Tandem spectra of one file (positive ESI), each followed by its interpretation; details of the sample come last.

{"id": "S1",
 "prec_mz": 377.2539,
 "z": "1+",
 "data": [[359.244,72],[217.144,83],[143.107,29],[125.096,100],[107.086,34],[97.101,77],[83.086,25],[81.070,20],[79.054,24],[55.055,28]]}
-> Neutral losses: H2O to 359.244. Ion formula probably C19H37O7+. Retention time: 2.9 min.

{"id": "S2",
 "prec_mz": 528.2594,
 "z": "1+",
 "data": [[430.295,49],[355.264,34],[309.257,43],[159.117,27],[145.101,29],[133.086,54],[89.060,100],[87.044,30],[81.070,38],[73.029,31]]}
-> Ion formula probably C26H42NO8S+. Another ion of the same compound would help confirm this. Retention time: 2.8 min.

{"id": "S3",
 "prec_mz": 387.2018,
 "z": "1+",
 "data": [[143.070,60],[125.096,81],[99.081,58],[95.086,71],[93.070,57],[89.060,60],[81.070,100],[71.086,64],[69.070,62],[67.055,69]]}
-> Ion formula probably C19H31O8+. Retention time: 2.8 min.

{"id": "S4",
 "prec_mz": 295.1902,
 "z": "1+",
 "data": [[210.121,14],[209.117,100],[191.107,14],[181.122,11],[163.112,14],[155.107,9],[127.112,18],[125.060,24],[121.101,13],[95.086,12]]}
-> Assigned ions: 209.117 C12H17O3+, 127.112 C8H15O+, 125.060 C7H9O2+. C17H27O4+; most likely C17H26O4 as [M+H]+. No structure assigned. Retention time: 2.8 min.

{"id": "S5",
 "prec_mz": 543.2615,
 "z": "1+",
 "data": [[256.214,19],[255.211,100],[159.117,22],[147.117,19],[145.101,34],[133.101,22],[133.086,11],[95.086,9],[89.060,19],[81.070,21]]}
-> Peaks explained: 255.211 C19H27+, 145.101 C11H13+. Ion formula probably C27H43O9S+. Retention time: 2.9 min.

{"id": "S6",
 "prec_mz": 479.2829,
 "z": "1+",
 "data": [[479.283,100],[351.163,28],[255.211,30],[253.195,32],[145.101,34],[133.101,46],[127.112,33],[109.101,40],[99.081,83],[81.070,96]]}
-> Ion formula probably C27H43O5S+. Retention time: 2.8 min.

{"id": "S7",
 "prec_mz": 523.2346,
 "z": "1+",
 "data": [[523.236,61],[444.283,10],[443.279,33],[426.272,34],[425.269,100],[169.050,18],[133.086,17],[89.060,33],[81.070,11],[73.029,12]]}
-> Neutral losses: SO3 to 443.279. Low-mass fragments fit 89.060 C4H9O2+, 81.070 C6H9+, 73.029 C3H5O2+. Often a marker: 89.060 (polyethylene glycol unit); isomers are possible. Retention time: 2.9 min.

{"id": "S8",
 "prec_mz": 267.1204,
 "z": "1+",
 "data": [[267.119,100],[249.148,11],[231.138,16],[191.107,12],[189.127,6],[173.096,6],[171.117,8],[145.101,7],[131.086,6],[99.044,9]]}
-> Peaks explained: 191.107 C12H15O2+, 99.044 C5H7O2+. C12H20NaO5+; most likely C12H20O5 as [M+Na]+. No structure assigned. Retention time: 2.5 min.

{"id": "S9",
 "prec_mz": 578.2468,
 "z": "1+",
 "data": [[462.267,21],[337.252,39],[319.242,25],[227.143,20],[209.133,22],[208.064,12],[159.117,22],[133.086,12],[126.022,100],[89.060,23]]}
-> Peaks explained: 337.252 C24H33O+, 319.242 C24H31+, 126.022 C2H8NO3S+, 89.060 C4H9O2+. [M+H-H2O]+ of C26H45NO10S2; a weak lead is 3-Sulfocholyltaurine, CC(CCC(=O)NCCS(=O)(=O)O)C1CCC2C3C(O)CC4CC(OS(=O)(=O)O)CCC4(C)C3CC(O)C12C or something close to it. Class: Steroids and steroid derivatives. Retention time: 2.5 min.
Ranked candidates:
3-Sulfocholyltaurine, CC(CCC(=O)NCCS(=O)(=O)O)C1CCC2C3C(O)CC4CC(OS(=O)(=O)O)CCC4(C)C3CC(O)C12C as [M+H-H2O]+, p=0.20
CC(CCC(=O)NCCS(=O)(=O)O)C1CCC2C3C(OS(=O)(=O)O)CC4CC(O)CCC4(C)C3CC(O)C12C as [M+H-H2O]+, p=0.07
CC(CCC(=O)NCCS(=O)(=O)O)C1CCC2C3C(O)C=C4CC(OS(=O)(=O)O)CCC4(C)C3CCC12C as [M+H]+, p=0.06
other, p=0.67

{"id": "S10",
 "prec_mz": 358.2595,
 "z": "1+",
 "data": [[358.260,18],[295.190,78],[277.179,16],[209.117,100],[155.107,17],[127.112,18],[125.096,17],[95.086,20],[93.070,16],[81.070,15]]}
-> C19H36NO5+; most likely C19H32O5 as [M+NH4]+. No structure assigned. A better scan would help confirm this. Retention time: 2.8 min.

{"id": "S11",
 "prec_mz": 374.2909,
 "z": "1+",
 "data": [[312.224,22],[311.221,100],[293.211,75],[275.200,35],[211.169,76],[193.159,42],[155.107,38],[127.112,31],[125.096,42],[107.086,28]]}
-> C20H40NO5+; most likely C20H36O5 as [M+NH4]+. No structure assigned. A better scan would help confirm this. Retention time: 2.7 min.

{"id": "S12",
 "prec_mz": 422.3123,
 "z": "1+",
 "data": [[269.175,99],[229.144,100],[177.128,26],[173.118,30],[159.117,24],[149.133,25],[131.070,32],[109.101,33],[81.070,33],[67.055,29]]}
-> Likely the lipid MG 18:1;O3 (C21H40O7, [M+NH4]+). Retention time: 2.8 min.

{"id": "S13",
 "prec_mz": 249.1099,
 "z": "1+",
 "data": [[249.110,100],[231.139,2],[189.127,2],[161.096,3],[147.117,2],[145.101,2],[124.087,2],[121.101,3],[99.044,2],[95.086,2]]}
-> Assigned ions: 161.096 C11H13O+, 147.117 C11H15+, 145.101 C11H13+, 121.101 C9H13+, 99.044 C5H7O2+, 95.086 C7H11+. C12H18NaO4+; most likely C12H18O4 as [M+Na]+. No structure assigned. Retention time: 2.7 min.

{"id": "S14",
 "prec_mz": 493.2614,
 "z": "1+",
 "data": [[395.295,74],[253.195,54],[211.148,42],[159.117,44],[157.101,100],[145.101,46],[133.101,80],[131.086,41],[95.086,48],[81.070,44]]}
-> Low-mass fragments fit 157.101 C12H13+, 145.101 C11H13+, 133.101 C10H13+, 95.086 C7H11+, 81.070 C6H9+. Candidate ion formulas, none certain: C27H41O6S+ (score 0.38, explains 100%). Retention time: 2.8 min.

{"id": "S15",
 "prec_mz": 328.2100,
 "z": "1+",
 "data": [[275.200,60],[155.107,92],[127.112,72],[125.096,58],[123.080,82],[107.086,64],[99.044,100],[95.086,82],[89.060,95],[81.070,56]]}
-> Ion formula probably C17H30NO5+. A better scan would help confirm this. Retention time: 2.5 min.

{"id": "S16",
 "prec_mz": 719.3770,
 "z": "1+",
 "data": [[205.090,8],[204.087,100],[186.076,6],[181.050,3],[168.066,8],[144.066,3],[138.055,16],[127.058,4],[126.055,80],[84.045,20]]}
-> Ion formula probably C34H59N2O12S+. Retention time: 2.7 min.

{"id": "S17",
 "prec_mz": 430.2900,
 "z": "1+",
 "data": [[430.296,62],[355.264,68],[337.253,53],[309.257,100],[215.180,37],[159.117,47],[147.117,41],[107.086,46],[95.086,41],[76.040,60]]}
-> Low-mass fragments fit 159.117 C12H15+, 147.117 C11H15+, 107.086 C8H11+, 95.086 C7H11+, 76.040 C2H6NO2+. Retention time: 2.8 min.

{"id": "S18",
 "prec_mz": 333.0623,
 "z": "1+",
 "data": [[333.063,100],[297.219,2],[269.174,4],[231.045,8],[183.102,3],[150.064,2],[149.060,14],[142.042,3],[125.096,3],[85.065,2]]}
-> Likely Sulfadimethoxine, COc1cc(NS(=O)(=O)c2ccc(N)cc2)nc(OC)n1 or a close isomer (C12H14N4O4S, [M+Na]+). Another ion of the same compound would help confirm this. Retention time: 2.6 min.

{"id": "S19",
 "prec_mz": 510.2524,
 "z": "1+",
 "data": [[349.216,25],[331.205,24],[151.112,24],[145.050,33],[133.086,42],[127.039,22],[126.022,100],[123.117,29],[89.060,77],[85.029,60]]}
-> Ion formula probably C26H40NO7S+. Another ion of the same compound would help confirm this. Retention time: 2.5 min.

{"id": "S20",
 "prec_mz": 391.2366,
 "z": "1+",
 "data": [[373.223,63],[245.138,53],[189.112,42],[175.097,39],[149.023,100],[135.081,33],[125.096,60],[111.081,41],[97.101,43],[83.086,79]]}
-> Low-mass fragments fit 97.101 C7H13+, 83.086 C6H11+. Retention time: 2.8 min.

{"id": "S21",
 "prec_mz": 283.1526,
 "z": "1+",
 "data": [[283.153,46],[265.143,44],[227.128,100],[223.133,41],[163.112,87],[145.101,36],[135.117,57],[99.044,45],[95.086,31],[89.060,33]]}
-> Neutral losses: H2O to 265.143. Fragments: 227.128 C12H19O4+, 163.112 C11H15O+, 135.117 C10H15+, 99.044 C5H7O2+. C15H23O5+; most likely C15H22O5 as [M+H]+. No structure assigned. Retention time: 2.5 min.
Ranked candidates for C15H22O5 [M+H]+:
artemisinin, CC1CCC2C(C)C(=O)OC3OC4(C)CCC1C32OO4, p=0.32
(3-acetyloxy-5-hydroxy-7-methyl-1-adamantyl) acetate, CC(=O)OC12CC3(C)CC(O)(C1)CC(OC(C)=O)(C3)C2, p=0.08
ethyl 8-(3-hydroxy-5-oxocyclopenten-1-yl)-2-oxooctanoate, CCOC(=O)C(=O)CCCCCCC1=CC(O)CC1=O, p=0.04
O=C(CCC1CO1)C1CCCCC1C(=O)OCC1CO1, p=0.04
other, p=0.52

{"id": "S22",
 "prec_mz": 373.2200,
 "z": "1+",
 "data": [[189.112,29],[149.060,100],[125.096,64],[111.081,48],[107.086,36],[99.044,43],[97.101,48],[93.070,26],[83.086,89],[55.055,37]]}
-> Ion formula probably C19H33O7+. Retention time: 2.8 min.

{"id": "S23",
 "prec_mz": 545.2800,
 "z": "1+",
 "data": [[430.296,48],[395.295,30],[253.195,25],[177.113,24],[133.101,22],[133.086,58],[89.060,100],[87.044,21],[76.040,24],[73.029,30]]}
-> Ion formula probably C23H45O14+. This spectrum alone may not be enough to confirm it. Retention time: 2.8 min.
Ranked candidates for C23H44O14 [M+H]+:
COC(=O)COCCOCCOCCOCCOCCOCCOCCOCCOCCOCC(=O)O, p=0.28
other, p=0.72

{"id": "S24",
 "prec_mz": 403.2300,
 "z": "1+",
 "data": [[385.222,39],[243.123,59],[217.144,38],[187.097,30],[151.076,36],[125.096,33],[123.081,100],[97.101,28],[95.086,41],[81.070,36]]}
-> Low-mass fragments fit 97.101 C7H13+, 95.086 C7H11+, 81.070 C6H9+. Retention time: 2.8 min.

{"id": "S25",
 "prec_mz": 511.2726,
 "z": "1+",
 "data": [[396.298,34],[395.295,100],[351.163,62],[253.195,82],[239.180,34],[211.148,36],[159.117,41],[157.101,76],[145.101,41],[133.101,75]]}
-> C27H43O7S+; most likely C27H42O7S as [M+H]+. No structure assigned. Retention time: 2.8 min.

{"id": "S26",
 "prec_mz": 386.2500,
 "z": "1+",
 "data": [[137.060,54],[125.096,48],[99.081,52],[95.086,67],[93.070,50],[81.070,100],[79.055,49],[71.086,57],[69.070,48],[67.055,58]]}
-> Low-mass fragments fit 95.086 C7H11+, 93.070 C7H9+, 81.070 C6H9+, 71.086 C5H11+, 67.055 C5H7+. Retention time: 2.8 min.

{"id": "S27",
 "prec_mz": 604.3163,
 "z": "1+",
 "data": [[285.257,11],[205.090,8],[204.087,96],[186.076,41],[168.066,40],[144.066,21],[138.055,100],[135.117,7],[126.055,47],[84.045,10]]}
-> Low-mass fragments fit 144.066 C6H10NO3+, 135.117 C10H15+, 84.045 C4H6NO+. Candidate ion formulas, none certain: C29H50NO10S+ (score 0.17, explains 100%). Retention time: 2.6 min.

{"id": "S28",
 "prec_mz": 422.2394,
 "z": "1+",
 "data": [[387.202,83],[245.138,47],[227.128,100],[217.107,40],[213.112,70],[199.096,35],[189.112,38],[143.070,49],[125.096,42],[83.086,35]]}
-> Neutral losses: H2O + NH3 to 387.202. Ion formula probably C19H36NO9+. Retention time: 2.8 min.

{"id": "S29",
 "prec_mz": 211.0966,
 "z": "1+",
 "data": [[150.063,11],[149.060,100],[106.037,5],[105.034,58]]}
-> [M+H]+ of C11H14O4; a weak lead is 2-(2-Hydroxyethoxy)ethyl benzoate, O=C(OCCOCCO)c1ccccc1 or something close to it. Retention time: 2.5 min.
Ranked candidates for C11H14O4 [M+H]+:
2-(2-Hydroxyethoxy)ethyl benzoate, O=C(OCCOCCO)c1ccccc1, p=0.44
other, p=0.56

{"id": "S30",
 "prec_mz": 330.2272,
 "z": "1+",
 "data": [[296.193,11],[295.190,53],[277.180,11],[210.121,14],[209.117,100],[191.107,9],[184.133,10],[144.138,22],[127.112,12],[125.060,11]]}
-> Neutral losses: H2O + NH3 to 295.190. Main product ions: 295.190 C17H27O4+, 277.180 C17H25O3+, 127.112 C8H15O+, 125.060 C7H9O2+. Ion formula C17H32NO5+; adduct and structure open. Some main peaks are unassigned, so the spectrum may be mixed. Retention time: 2.8 min.

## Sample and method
Sample origin: Homo sapiens
MS platform: Q Exactive
Study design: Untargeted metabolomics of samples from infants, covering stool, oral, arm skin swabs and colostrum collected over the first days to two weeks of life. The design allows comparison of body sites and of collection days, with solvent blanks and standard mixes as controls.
Run details: material: feces; time: day 4; extract: ethanol-water (9:1); method: C18 reverse phase, positive ESI, Q Exactive
Repository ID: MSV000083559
